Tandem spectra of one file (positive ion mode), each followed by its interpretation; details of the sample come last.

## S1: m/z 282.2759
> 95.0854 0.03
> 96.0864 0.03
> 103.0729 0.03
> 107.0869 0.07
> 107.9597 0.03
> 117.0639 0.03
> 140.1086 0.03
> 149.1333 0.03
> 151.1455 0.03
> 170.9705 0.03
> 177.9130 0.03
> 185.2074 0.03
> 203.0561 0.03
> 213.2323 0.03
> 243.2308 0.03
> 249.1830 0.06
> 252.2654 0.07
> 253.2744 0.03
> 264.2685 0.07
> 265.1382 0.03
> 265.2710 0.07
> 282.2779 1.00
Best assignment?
Best ion formula, uncertain: C18H36NO+. A better scan would help confirm this. It comes off at 5.3 min.

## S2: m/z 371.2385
> 92.9993 0.08
> 94.0723 0.08
> 105.0328 0.09 (C7H5O+)
> 105.0687 0.09 (C8H9+)
> 109.0968 0.09
> 124.0864 0.08
> 125.0925 0.13
> 126.1013 0.10
> 127.1101 0.13 (C8H15O+)
> 143.1063 0.15 (C8H15O2+)
> 145.1015 0.09 (C11H13+)
> 149.0597 0.15 (C9H9O2+)
> 153.9523 0.08
> 171.0988 0.29 (C9H15O3+)
> 189.1097 0.23 (C9H17O4+)
> 227.1250 0.26 (C12H19O4+)
> 279.1288 0.09
> 293.0872 0.09
> 333.2388 0.08
> 353.2163 0.10
> 369.2358 0.12
> 371.2412 1.00
Annotation?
Best ion formula, uncertain: C20H35O6+. A better scan would help confirm this. Confidence 0.65. It comes off at 5.5 min.

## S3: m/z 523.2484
> 101.0555 0.07
> 105.0328 0.34 (C7H5O+)
> 111.0429 0.25 (C6H7O2+)
> 119.0492 0.05 (C8H7O+)
> 129.0522 0.05 (C6H9O3+)
> 155.0990 0.05
> 177.0907 1.00 (C11H13O2+)
> 178.0949 0.26
> 180.0063 0.05
> 201.1110 0.48 (C10H17O4+)
> 202.1120 0.11
> 293.0973 0.05 (C15H17O6+)
> 377.1945 0.65 (C21H29O6+)
> 378.1984 0.20
> 379.1981 0.09
> 401.2136 0.15 (C20H33O8+)
> 402.2245 0.05
> 439.2890 0.05
> 502.1450 0.05
> 505.2452 0.07 (C27H37O9+)
> 506.2509 0.07
> 523.2481 0.06 (C27H39O10+ (precursor))
Best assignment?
Best ion formula, uncertain: C27H39O10+. Confidence 0.84. It comes off at 5.7 min.

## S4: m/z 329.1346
> 96.0864 0.06
> 105.0334 0.18 (C7H5O+)
> 106.0389 0.06
> 119.0478 0.34 (C8H7O+)
> 120.0503 0.05
> 137.0893 0.06
> 149.0586 1.00 (C9H9O2+)
> 150.0616 0.05
> 157.0886 0.07
> 163.0751 0.35 (C10H11O2+)
> 164.0759 0.10
> 177.1237 0.05
> 189.1077 0.06
> 192.1685 0.06
> 229.2068 0.06
> 233.1153 0.07 (C14H17O3+)
> 251.1988 0.05
> 263.2350 0.06
> 264.1874 0.07
> 277.2120 0.06
> 294.2182 0.06
> 327.2448 0.06
Which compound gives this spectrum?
Best ion formula, uncertain: C19H21O5+. A better scan would help confirm this. Confidence 0.85. It comes off at 5.7 min.

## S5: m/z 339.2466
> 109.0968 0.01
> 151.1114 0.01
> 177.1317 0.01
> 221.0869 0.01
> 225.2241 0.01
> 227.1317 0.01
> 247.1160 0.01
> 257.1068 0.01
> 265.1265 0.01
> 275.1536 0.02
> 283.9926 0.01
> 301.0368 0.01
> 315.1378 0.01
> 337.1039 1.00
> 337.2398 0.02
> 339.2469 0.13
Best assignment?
Best ion formula, uncertain: C18H36NaO4+. A better scan would help confirm this. Much of the strong signal is not assigned to this ion. It comes off at 5.4 min.

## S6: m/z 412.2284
> 101.0584 0.01
> 105.0329 0.21 (C7H5O+)
> 106.0357 0.03
> 111.0425 0.03
> 123.0441 0.03
> 129.0539 0.02
> 177.0905 1.00 (C11H13O2+)
> 178.0931 0.11
> 179.0938 0.01
> 183.0977 0.02
> 195.1001 0.03
> 201.1108 0.11 (C10H17O4+)
> 202.1153 0.01
> 273.1691 0.12 (C14H25O5+)
> 274.1735 0.03
> 377.1940 0.07 (C21H29O6+)
> 378.1963 0.02
> 395.2026 0.03
> 396.2030 0.01
What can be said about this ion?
Ion C21H34NO7+, likely [M+NH4]+ of C21H30O7; structure open. Confidence 0.78. It comes off at 5.2 min.

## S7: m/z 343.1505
> 91.0539 0.06 (C7H7+)
> 105.0327 0.60 (C7H5O+)
> 105.0972 0.06
> 108.0506 0.06
> 109.0656 0.08 (C7H9O+)
> 114.9739 0.06
> 163.0744 1.00 (C10H11O2+)
> 164.0784 0.16
> 197.0470 0.06
> 219.2136 0.06
> 225.2270 0.06
> 243.1998 0.06
> 273.2539 0.06
> 282.2774 0.22
> 286.2216 0.07
> 287.2080 0.06
> 301.1230 0.06
> 301.1644 0.08
> 305.1140 0.06
> 305.1522 0.06
> 340.0527 0.06
> 341.2533 0.08
Identity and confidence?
[M+H]+ of C20H22O5; a weak lead is Di(propylene glycol) dibenzoate, CC(COCC(C)OC(=O)c1ccccc1)OC(=O)c1ccccc1 or something close to it. A better scan would help confirm this. Confidence 0.66. It comes off at 5.5 min.
Possible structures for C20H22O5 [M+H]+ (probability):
  Di(propylene glycol) dibenzoate, CC(COCC(C)OC(=O)c1ccccc1)OC(=O)c1ccccc1: 0.41
  2-(2-benzoyloxypropoxy)propyl benzoate, CC(COC(=O)c1ccccc1)OCC(C)OC(=O)c1ccccc1: 0.07
  3-(3-benzoyloxypropoxy)propyl benzoate, O=C(OCCCOCCCOC(=O)c1ccccc1)c1ccccc1: 0.07
  other: 0.45

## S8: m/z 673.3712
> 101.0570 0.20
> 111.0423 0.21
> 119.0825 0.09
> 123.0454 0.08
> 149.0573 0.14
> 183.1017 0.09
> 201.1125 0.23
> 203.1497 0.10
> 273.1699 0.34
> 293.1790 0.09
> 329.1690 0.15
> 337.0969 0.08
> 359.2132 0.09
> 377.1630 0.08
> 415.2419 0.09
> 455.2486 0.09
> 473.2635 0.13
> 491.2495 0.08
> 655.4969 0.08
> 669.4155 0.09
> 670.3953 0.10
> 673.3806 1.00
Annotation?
Best ion formula, uncertain: C34H57O13+. A better scan would help confirm this. It comes off at 5.5 min.

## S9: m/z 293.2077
> 121.0986 0.07 (C9H13+)
> 122.0199 0.05
> 141.0874 0.05
> 147.0333 0.05
> 149.0969 0.09 (C10H13O+)
> 151.1102 0.37 (C10H15O+)
> 153.0883 0.11 (C9H13O2+)
> 159.1161 0.08 (C12H15+)
> 161.0606 0.05 (C10H9O2+)
> 172.9494 0.05
> 176.9862 0.05
> 177.1288 0.17
> 197.0582 0.05
> 223.1275 0.07
> 237.1487 0.05 (C14H21O3+)
> 241.1949 0.05
> 247.1702 0.05 (C16H23O2+)
> 275.1979 0.21 (C18H27O2+)
> 276.2087 0.05
> 277.2175 0.06
> 281.1552 0.06
> 293.2093 1.00 (C18H29O3+ (precursor))
What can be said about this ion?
Best ion formula, uncertain: C18H29O3+. A better scan would help confirm this. Confidence 0.87. It comes off at 5.6 min.
Possible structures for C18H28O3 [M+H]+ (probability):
  Mueggelone, CCC=CCC1OC1C=CC1CCCCCCCC(=O)O1: 0.12
  other: 0.88

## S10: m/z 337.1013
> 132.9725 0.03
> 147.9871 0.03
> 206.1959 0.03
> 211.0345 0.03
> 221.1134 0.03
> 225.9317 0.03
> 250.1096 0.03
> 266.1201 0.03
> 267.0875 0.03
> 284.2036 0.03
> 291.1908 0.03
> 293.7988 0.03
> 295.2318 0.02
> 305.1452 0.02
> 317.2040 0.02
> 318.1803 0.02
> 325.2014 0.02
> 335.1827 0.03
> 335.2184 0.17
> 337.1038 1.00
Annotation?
Best ion formula, uncertain: C18H18NaO5+. Another ion of the same compound would help confirm this. It comes off at 5.3 min.

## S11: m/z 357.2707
> 105.0326 0.19 (C7H5O+)
> 109.1010 0.06 (C8H13+)
> 111.0701 0.05
> 129.0645 0.60 (C5H9N2O2+)
> 130.0491 1.00 (C5H8NO3+)
> 131.0527 0.07
> 147.0747 0.71 (C5H11N2O3+)
> 148.0816 0.08
> 163.0744 0.84 (C10H11O2+)
> 175.1237 0.05 (C11H15N2+)
> 211.2024 0.12 (C14H27O+)
> 212.2088 0.05
> 228.0645 0.05
> 228.2307 0.11 (C14H30NO+)
> 245.2271 0.07 (C18H29+)
> 263.2372 0.06 (C18H31O+)
> 277.0565 0.05
> 291.0499 0.05
> 337.2701 0.07
> 339.2581 0.09
> 340.2447 0.10 (C19H34NO4+)
> 357.2740 0.27 (C19H37N2O4+ (precursor))
What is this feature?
[M+H]+ of C19H36N2O4; a weak lead is Gln-C14:0, CCCCCCCCCCCCCC(=O)NC(CCC(N)=O)C(=O)O or something close to it. A better scan would help confirm this. Confidence 0.53. It comes off at 5.6 min.
Possible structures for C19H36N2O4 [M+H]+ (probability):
  Gln-C14:0, CCCCCCCCCCCCCC(=O)NC(CCC(N)=O)C(=O)O: 0.23
  2-amino-5-oxo-5-(tetradecanoylamino)pentanoic acid, CCCCCCCCCCCCCC(=O)NC(=O)CCC(N)C(=O)O: 0.06
  other: 0.71

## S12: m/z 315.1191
> 105.0333 0.09 (C7H5O+ benzoyl)
> 106.0392 0.02
> 117.0790 0.01
> 135.1131 0.02
> 149.0593 1.00 (C9H9O2+ (piece *CCOC(=O)c1ccccc1))
> 149.1343 0.01
> 150.0615 0.14
> 163.1463 0.01
> 164.0796 0.01
> 173.1167 0.01
> 177.0907 0.03
> 193.1592 0.02
> 245.2208 0.02
> 253.1973 0.01
> 263.2351 0.02
> 264.2321 0.01
> 277.2108 0.03
> 279.2331 0.01
> 281.2444 0.02
> 282.2509 0.02
> 295.2293 0.02
> 313.1610 0.03
Annotation?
[M+H]+ of C18H18O5, probably Diethylene glycol dibenzoate, O=C(OCCOCCOC(=O)c1ccccc1)c1ccccc1. A better scan would help confirm this. Confidence 0.70. It comes off at 5.3 min.
Possible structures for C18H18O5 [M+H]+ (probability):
  Diethylene glycol dibenzoate, O=C(OCCOCCOC(=O)c1ccccc1)c1ccccc1: 0.70
  other: 0.30

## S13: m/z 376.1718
> 105.0324 0.15 (C7H5O+ benzoyl)
> 106.0350 0.03
> 149.0592 1.00 (C9H9O2+ (piece *CCOC(=O)c1ccccc1))
> 150.0631 0.11
> 151.0634 0.02
> 337.1024 0.03
Annotation?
[M+NH4]+ of C20H22O6, probably Triethylene glycol dibenzoate, O=C(OCCOCCOCCOC(=O)c1ccccc1)c1ccccc1. A better scan would help confirm this. Confidence 0.80. It comes off at 5.4 min.
Possible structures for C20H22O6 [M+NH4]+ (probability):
  Triethylene glycol dibenzoate, O=C(OCCOCCOCCOC(=O)c1ccccc1)c1ccccc1: 0.80
  other: 0.20

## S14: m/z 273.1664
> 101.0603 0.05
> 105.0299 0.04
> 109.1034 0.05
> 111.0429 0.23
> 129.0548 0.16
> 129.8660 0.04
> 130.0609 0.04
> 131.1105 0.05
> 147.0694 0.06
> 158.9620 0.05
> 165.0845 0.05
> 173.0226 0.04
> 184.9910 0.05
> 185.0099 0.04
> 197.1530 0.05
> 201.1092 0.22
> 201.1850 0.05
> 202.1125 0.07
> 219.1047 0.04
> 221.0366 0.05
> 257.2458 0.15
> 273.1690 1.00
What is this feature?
Best ion formula, uncertain: C14H25O5+. A better scan would help confirm this. It comes off at 5.2 min.

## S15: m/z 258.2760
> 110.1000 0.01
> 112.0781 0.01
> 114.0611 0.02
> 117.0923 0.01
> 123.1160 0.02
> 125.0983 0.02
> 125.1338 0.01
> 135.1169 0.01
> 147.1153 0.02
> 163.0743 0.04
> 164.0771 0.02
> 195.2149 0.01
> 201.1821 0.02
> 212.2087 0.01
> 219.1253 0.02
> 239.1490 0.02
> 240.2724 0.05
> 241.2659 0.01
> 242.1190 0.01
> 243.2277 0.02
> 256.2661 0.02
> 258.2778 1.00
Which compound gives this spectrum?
Best ion formula, uncertain: C16H36NO+. A better scan would help confirm this. It comes off at 5.5 min.

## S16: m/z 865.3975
> 101.0603 0.03 (C5H9O2+)
> 111.0443 0.07 (C6H7O2+)
> 112.0434 0.03
> 113.0610 0.05 (C6H9O2+)
> 117.0682 0.02 (C9H9+)
> 125.0582 0.02 (C7H9O2+)
> 127.0722 0.05
> 129.0504 0.02
> 137.0582 0.04 (C8H9O2+)
> 155.0691 0.45 (C8H11O3+)
> 156.0721 0.08
> 173.0791 0.10 (C8H13O4+)
> 217.1072 0.09 (C10H17O5+)
> 222.0901 0.02
> 232.9604 0.02
> 261.1286 0.03 (C19H17O+)
> 293.1959 0.03 (C14H29O6+)
> 389.1699 0.02 (C25H25O4+)
> 565.4989 0.02
> 821.3770 0.02 (C38H61O19+)
> 822.3719 0.03
> 865.4047 1.00 (C40H65O20+ (precursor))
Which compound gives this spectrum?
Best ion formula, uncertain: C40H65O20+. Another ion of the same compound would help confirm this. Confidence 0.61. It comes off at 5.3 min.

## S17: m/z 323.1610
> 103.0528 0.08 (C8H7+)
> 105.0685 0.13 (C8H9+)
> 107.0493 0.11 (C7H7O+)
> 115.0542 0.18 (C9H7+)
> 117.0699 0.09 (C9H9+)
> 131.0458 0.09
> 133.0622 0.31 (C9H9O+)
> 145.0629 0.21 (C10H9O+)
> 151.0742 0.38 (C9H11O2+)
> 161.0588 0.11 (C10H9O2+)
> 176.0817 0.33
> 177.0907 0.11 (C11H13O2+)
> 179.0918 0.11
> 185.0895 0.10
> 186.1001 0.10
> 229.1156 0.15
> 243.0989 0.13 (C15H15O3+)
> 259.1656 0.10
> 269.1121 0.09
> 281.1099 0.10
> 321.1088 0.18
> 323.1628 1.00 (C21H23O3+ (precursor))
Best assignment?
Best ion formula, uncertain: C21H23O3+. A better scan would help confirm this. Confidence 0.80. It comes off at 5.2 min.

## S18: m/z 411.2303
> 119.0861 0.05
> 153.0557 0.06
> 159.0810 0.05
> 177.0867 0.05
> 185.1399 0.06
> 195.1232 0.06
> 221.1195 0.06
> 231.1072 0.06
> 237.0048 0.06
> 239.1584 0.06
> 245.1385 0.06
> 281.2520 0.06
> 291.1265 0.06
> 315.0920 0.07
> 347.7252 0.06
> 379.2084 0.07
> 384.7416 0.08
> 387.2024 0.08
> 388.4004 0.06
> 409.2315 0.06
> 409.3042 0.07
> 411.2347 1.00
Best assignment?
Best ion formula, uncertain: C20H36NaO7+. Another ion of the same compound would help confirm this. It comes off at 5.5 min.

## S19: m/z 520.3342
> 104.1062 0.09 (C5H14NO+)
> 105.0314 0.03 (C7H5O+)
> 117.0918 0.03 (C6H13O2+)
> 124.9975 0.06 (C2H6O4P+)
> 126.0050 0.02
> 159.1161 0.03 (C12H15+)
> 163.0735 0.15 (C10H11O2+)
> 164.0794 0.04
> 166.0606 0.02 (C5H13NO3P+)
> 184.0717 0.17 (C5H15NO4P+)
> 185.0793 0.03 (C9H13O4+)
> 207.0658 0.02 (C11H11O4+)
> 221.1116 0.02
> 323.1515 0.03
> 424.2234 0.02
> 489.4886 0.02
> 498.4852 0.04
> 499.0225 0.02
> 502.3238 0.03 (C26H49NO6P+)
> 503.3201 0.05
> 518.3862 0.02
> 520.3375 1.00 (C26H51NO7P+ (precursor))
Best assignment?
Tentatively the lipid LPC 18:2 (C26H50NO7P, [M+H]+). Confidence 0.52. It comes off at 5.6 min.

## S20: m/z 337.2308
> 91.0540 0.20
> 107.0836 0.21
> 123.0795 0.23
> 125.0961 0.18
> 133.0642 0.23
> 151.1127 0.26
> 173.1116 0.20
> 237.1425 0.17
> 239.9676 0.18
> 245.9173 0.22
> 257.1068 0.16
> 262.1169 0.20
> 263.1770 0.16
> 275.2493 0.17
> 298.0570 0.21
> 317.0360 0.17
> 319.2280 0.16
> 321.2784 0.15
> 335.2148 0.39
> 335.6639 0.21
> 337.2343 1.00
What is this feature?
Best ion formula, uncertain: C18H34NaO4+. Another ion of the same compound would help confirm this. It comes off at 5.6 min.

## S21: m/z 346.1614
> 91.0535 0.12 (C7H7+)
> 105.0320 0.20 (C7H5O+)
> 106.0348 0.08
> 117.0661 0.05
> 119.0478 0.42 (C8H7O+)
> 121.0467 0.05
> 147.0839 0.04
> 149.0582 0.57 (C9H9O2+)
> 151.1138 0.04
> 163.0740 1.00 (C10H11O2+)
> 164.0781 0.21
> 194.9400 0.05
> 197.0024 0.05
> 210.0421 0.04
> 217.1902 0.07
> 252.0882 0.05 (C12H14NO5+)
> 269.2102 0.05
> 306.6719 0.05
> 311.0534 0.05
> 317.1881 0.06
> 332.1435 0.05 (C18H22NO5+)
> 344.3448 0.05
What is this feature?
Best ion formula, uncertain: C19H24NO5+. A better scan would help confirm this. Confidence 0.74. It comes off at 5.7 min.

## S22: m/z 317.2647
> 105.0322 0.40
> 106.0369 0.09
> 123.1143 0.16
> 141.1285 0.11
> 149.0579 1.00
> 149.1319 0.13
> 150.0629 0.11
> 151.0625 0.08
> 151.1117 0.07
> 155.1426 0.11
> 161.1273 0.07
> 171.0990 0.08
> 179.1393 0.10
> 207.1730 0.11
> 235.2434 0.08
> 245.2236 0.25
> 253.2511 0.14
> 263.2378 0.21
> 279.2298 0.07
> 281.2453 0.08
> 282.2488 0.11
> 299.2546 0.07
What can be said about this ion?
Best ion formula, uncertain: C18H37O4+. A better scan would help confirm this. It comes off at 5.6 min.

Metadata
Organism or sample type: Homo sapiens
MS platform: maXis
Preparation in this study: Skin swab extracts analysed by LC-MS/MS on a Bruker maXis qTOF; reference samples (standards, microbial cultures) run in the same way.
This injection: material: skin swab
Project: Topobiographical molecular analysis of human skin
